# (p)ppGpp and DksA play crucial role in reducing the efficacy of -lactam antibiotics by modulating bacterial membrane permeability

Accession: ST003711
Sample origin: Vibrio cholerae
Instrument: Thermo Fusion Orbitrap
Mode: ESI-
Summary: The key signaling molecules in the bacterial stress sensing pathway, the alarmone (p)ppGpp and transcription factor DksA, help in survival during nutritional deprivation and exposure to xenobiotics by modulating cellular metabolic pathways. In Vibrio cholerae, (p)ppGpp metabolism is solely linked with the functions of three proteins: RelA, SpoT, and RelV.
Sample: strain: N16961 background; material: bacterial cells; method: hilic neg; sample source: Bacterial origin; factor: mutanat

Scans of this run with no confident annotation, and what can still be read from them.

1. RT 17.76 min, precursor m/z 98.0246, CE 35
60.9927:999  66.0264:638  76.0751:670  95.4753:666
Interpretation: Best ion formula, uncertain: C4H4NO2-. Much of the strong signal is not assigned to this ion.

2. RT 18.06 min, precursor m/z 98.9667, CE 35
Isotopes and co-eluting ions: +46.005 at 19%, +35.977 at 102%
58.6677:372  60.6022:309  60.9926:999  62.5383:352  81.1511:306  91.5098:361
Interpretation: Best ion formula, uncertain: CH2ClO3-. The selected precursor is its M+2 isotope peak.

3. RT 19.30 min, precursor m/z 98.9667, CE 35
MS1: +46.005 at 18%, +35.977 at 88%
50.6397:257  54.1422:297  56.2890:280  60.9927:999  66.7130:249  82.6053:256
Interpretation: Best ion formula, uncertain: CH2ClO3-. The selected precursor is its M+2 isotope peak.

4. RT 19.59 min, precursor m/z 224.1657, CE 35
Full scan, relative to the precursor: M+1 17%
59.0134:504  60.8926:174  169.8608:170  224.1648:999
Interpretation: Best ion formula, uncertain: C13H22NO2-.
Assigned peaks: 224.1648 C13H22NO2- precursor; 59.0134 C2H3O2- (C11H19N lost)

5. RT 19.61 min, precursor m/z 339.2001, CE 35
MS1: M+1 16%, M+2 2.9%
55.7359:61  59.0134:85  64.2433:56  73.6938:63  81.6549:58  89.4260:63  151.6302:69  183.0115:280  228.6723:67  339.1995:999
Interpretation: C19H31O3S-; most likely C19H32O3S as [M-H]-. No structure assigned.

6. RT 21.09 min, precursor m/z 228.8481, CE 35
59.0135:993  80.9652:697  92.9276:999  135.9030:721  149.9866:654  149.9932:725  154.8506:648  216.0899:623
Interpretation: Reads as inorganic or metal-containing ion.

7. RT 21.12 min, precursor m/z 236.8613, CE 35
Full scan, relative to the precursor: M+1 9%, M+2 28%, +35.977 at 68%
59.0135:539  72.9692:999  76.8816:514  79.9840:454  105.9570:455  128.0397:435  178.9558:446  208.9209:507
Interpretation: Reads as inorganic or metal-containing ion.
